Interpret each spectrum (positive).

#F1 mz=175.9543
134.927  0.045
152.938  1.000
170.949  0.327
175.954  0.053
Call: Likely inorganic or metal-containing ion. Eluted at 376 s.

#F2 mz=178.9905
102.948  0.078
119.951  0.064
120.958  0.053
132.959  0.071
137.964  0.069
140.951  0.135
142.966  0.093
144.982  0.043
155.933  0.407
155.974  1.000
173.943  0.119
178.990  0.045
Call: Likely inorganic or metal-containing ion. Eluted at 402 s.

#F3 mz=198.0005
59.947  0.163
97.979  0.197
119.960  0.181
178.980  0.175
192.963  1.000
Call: Likely inorganic or metal-containing ion. Eluted at 359 s.

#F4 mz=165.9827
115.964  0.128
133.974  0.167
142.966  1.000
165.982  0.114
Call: Likely inorganic or metal-containing ion. Eluted at 355 s.

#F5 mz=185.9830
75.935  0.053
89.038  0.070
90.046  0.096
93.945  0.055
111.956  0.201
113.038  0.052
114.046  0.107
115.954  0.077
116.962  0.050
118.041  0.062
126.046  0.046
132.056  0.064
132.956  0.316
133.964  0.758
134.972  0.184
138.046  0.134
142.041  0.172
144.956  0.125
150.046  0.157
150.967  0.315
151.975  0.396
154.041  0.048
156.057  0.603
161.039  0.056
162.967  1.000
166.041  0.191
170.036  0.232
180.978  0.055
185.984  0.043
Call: Likely inorganic or metal-containing ion. Eluted at 374 s.

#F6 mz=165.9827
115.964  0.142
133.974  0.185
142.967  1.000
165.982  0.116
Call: Likely inorganic or metal-containing ion. Eluted at 396 s.

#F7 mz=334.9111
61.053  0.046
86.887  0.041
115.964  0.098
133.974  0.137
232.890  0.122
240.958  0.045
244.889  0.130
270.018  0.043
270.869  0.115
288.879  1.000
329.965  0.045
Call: Likely inorganic or metal-containing ion. Eluted at 393 s.

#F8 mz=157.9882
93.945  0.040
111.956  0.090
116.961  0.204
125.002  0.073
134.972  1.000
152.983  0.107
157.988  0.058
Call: Likely inorganic or metal-containing ion. Eluted at 382 s.

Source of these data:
Mass spectrometer: LTQ Orbitrap Elite
Run type: blank
Project: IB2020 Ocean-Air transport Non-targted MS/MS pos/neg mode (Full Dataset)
